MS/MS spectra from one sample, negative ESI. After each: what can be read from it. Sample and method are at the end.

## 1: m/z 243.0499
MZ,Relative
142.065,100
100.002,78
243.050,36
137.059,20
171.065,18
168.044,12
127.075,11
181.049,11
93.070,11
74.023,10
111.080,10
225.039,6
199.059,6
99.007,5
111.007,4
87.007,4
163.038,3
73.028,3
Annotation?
Composition C10H11O7-; not identified further. This scan alone may not settle the call. The spectrum may be mixed. It comes off at 4.4 min. Collision energy 30.

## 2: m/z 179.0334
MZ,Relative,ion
135.043,100,C8H7O2-
179.034,29,precursor
99.924,23,
80.915,6,
78.917,3,
What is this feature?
Ion C9H7O4-, likely [M-H]- of C9H8O4; structure open. The spectrum may be mixed. It comes off at 4.6 min. Collision energy 30.
Structure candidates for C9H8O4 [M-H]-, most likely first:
- Phenylmalonic acid, O=C(O)C(C(=O)O)c1ccccc1 16%
- Caffeic acid, O=C(O)C=Cc1ccc(O)c(O)c1 8%
- other 76%

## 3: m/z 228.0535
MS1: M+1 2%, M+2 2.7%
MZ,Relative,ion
168.032,100,C4H10NO4S-
96.959,9,HO4S-
What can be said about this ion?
Composition C6H14NO6S-; not identified further. It comes off at 4.6 min. Collision energy 30.

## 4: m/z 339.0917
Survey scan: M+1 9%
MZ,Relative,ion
131.033,100,C5H7O4-
161.044,70,C6H9O5-
274.004,18,
259.195,18,
137.909,16,
53.991,15,
Identity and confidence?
Ion formula probably C12H19O11-. It comes off at 5.0 min. Collision energy 30.

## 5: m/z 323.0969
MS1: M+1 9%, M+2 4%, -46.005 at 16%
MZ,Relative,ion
277.091,100,C11H17O8-
115.039,83,C5H7O3-
151.131,9,
138.021,8,
Best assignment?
Ion formula probably C12H19O10-. It comes off at 5.0 min. Collision energy 30.

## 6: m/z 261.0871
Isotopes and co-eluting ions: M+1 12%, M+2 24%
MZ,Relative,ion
146.059,100,C9H8NO-
261.087,72,precursor
70.028,53,C3H4NO-
217.097,51,C12H13N2O2-
126.042,14,
98.023,8,C4H4NO2-
182.164,7,
96.024,6,
Best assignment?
Tentatively O=C(O)CC1NC(=O)C(Cc2ccccc2)NC1=O or a related isomer (C13H14N2O4, [M-H]-). It comes off at 5.0 min. Collision energy 30.
Structure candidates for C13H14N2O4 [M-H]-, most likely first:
- O=C(O)CC1NC(=O)C(Cc2ccccc2)NC1=O 66%
- 6-amino-3-benzyl-1,4-oxazocane-2,5,8-trione, NC1CC(=O)OC(=O)C(Cc2ccccc2)NC1=O 5%
- other 29%

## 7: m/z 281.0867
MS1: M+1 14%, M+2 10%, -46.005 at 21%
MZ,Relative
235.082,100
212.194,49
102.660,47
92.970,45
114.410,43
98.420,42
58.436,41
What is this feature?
Ion formula probably C10H17O9-. This scan alone may not settle the call. Some main peaks are unassigned, so the spectrum may be mixed. It comes off at 5.3 min. Collision energy 30.

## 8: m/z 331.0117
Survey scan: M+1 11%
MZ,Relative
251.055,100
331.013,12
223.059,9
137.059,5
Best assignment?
Formula candidates: C12H11O9S- 0.76. Top candidate: [M-H]- of C12H12O9S. Under C12H11O9S-: peaks explained: 251.055 C12H11O6-, 223.059 C11H11O5-, 137.059 C8H9O2-. Neutral losses: SO3 to 251.055. It comes off at 5.5 min. Collision energy 30.

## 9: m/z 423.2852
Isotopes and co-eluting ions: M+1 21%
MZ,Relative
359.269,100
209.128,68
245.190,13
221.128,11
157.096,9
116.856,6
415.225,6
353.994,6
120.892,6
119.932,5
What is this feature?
Formula candidates: C23H39N2O5- 0.62. Top candidate: [M-H]- of C23H40N2O5. Under C23H39N2O5-: fragments: 359.269 C22H35N2O2-, 245.190 C17H25O-, 221.128 C12H17N2O2-, 209.128 C11H17N2O2-, 157.096 C7H13N2O2-. Neutral losses: CH2O2 + H2O to 359.269. It comes off at 5.6 min. Collision energy 30.

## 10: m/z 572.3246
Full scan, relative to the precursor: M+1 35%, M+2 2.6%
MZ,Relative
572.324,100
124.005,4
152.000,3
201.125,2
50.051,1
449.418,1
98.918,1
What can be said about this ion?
Formula candidates: C29H50NO8S- 0.21. It comes off at 5.9 min. Collision energy 30.

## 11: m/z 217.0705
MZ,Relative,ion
173.044,100,C7H9O5-
217.071,71,precursor
173.080,37,C8H13O4-
155.070,20,C8H11O3-
71.012,16,C3H3O2-
59.012,12,C2H3O2-
101.059,11,C5H9O2-
199.059,6,C9H11O5-
93.033,6,C6H5O-
129.090,4,
What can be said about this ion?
Ion formula probably C9H13O6-. The spectrum may be mixed. It comes off at 5.9 min. Collision energy 30.

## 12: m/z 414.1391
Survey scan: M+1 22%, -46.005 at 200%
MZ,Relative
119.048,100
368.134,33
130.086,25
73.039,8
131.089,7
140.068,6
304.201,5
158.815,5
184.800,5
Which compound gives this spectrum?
Formula candidates: C19H20N5O6- 0.16. By mass alone: 73.039 C2H5N2O-. It comes off at 6.1 min. Collision energy 30.

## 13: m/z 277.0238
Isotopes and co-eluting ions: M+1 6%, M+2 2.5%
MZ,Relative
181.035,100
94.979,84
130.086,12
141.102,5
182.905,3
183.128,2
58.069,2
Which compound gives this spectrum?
Formula candidates: C7H9N4O6S- 0.39. It comes off at 6.1 min. Collision energy 30.

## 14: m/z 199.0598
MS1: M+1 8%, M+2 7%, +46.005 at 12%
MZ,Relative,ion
99.043,100,C5H7O2-
139.039,83,C7H7O3-
199.059,83,precursor
87.007,59,C3H3O3-
181.050,38,C9H9O4-
127.039,32,C6H7O3-
137.059,29,C8H9O2-
59.012,28,C2H3O2-
125.023,17,C6H5O3-
55.017,11,C3H3O-
155.070,11,C8H11O3-
143.033,11,C6H7O4-
155.034,10,C7H7O4-
73.028,9,C3H5O2-
60.922,8,
111.007,8,C5H3O3-
135.955,7,
52.914,6,
Best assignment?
Ion formula probably C9H11O5-. This spectrum alone may not be enough to confirm it. It comes off at 6.4 min. Collision energy 30.

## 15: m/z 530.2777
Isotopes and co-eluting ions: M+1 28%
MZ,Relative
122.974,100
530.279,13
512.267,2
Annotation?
Formula candidates: C26H44NO8S- 0.38. It comes off at 6.5 min. Collision energy 30.

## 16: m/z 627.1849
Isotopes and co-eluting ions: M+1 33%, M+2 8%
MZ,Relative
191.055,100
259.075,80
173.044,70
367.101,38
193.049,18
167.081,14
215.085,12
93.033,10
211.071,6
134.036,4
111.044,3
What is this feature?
Formula candidates: C23H35N2O18- 0.10. It comes off at 6.5 min. Collision energy 30.

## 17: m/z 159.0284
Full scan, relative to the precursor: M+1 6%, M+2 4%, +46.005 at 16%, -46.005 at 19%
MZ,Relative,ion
159.028,100,precursor
97.028,73,C5H5O2-
115.039,72,C5H7O3-
141.018,68,C6H5O4-
113.023,33,C5H5O3-
72.992,27,C2HO3-
71.048,9,C4H7O-
69.033,8,C4H5O-
57.033,7,C3H5O-
85.028,7,C4H5O2-
Which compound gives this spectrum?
Composition C6H7O5-; not identified further. This scan alone may not settle the call. It comes off at 6.7 min. Collision energy 30.

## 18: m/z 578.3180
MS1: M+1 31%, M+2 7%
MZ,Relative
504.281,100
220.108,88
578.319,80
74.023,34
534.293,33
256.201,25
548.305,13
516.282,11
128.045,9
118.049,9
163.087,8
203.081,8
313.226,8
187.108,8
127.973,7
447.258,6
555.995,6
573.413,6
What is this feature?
Neutral losses: CH2O to 548.305. By mass alone: 118.049 C4H8NO3-, 74.023 C2H4NO2-. Commonly read as 74.023 (glycinate), though other structures fit. It comes off at 6.8 min. Collision energy 30.

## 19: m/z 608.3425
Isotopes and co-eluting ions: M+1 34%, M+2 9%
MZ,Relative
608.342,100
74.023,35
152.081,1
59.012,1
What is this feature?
By mass alone: 74.023 C2H4NO2-. Commonly read as 74.023 (glycinate), though other structures fit. It comes off at 6.8 min. Collision energy 30.

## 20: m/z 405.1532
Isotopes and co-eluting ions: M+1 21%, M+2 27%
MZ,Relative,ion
369.176,100,C16H25N4O6-
127.050,27,C5H7N2O2-
88.039,8,C3H6NO2-
193.049,4,
105.054,4,
What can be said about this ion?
Ion C16H26ClN4O6-, likely [M+Cl]- of C16H26N4O6; structure open. Another ion of the same compound would help confirm this. It comes off at 6.9 min. Collision energy 30.

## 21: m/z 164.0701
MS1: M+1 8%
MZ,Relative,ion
147.043,100,C9H7O2-
164.070,69,precursor
72.007,32,C2H2NO2-
107.179,5,
83.594,5,
What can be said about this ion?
C9H11NO2, seen as [M-H]-; assigned to Phenylalanine, NC(Cc1ccccc1)C(=O)O. It comes off at 7.1 min. Collision energy 30.
Structure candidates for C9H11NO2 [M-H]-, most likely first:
- Phenylalanine, NC(Cc1ccccc1)C(=O)O 97%
- other 3%

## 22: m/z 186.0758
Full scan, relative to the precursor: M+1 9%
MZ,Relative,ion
186.076,100,precursor
84.044,9,C4H6NO-
142.086,5,C7H12NO2-
105.016,3,
Best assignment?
Ion C8H12NO4-, likely [M-H]- of C8H13NO4; structure open. It comes off at 7.2 min. Collision energy 30.

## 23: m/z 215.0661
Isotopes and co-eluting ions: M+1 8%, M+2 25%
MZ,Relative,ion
171.076,100,C7H11N2O3-
86.023,44,C3H4NO2-
153.066,19,C7H9N2O2-
84.044,9,C4H6NO-
Which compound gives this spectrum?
Ion C8H11N2O5-, likely [M-H]- of C8H12N2O5; structure open. It comes off at 7.2 min. Collision energy 30.
Structure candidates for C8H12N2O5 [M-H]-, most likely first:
- CC1ON=C(C(=O)O)C1CC(N)C(=O)O 8%
- CC=C(NC=O)C(=O)NC(CO)C(=O)O (in silico) 7%
- other 85%

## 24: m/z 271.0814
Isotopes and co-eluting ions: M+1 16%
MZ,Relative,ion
271.081,100,precursor
139.038,17,C7H7O3-
155.033,14,C7H7O4-
93.033,2,C6H5O-
254.117,2,
181.049,2,C9H9O4-
111.043,2,C6H7O2-
125.022,2,C6H5O3-
101.023,2,C4H5O3-
137.059,2,C8H9O2-
127.038,2,C6H7O3-
93.130,1,
78.975,1,
Annotation?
Ion formula probably C12H15O7-. It comes off at 7.4 min. Collision energy 30.
Structure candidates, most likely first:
- CC(=O)C1=C(C(C)=O)C(O)(C(C)=O)C(O)C(CO)O1 as [M-H]- 8%
- pyrenocine B, COc1cc(=O)oc(C)c1C(=O)CC(C)O as [M+HCOO]- 4%
- COC(=O)C(C(=O)C(=CC(=O)O)OC)C(C)C(C)=O as [M-H]- 4%
- other 84%

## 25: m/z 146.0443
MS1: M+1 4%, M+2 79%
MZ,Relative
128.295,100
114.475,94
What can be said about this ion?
Composition C5H8NO4-; not identified further. May be an in-source fragment. Some main peaks are unassigned, so the spectrum may be mixed. It comes off at 7.6 min. Collision energy 30.

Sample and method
Species: Homo sapiens
Mass spectrometer: Thermo Q Exactive Plus Orbitrap
Sample metadata: material: jejunum lumen supernatant; time: time point 13; method: HILIC, negative mode; factor: Time point 13
Data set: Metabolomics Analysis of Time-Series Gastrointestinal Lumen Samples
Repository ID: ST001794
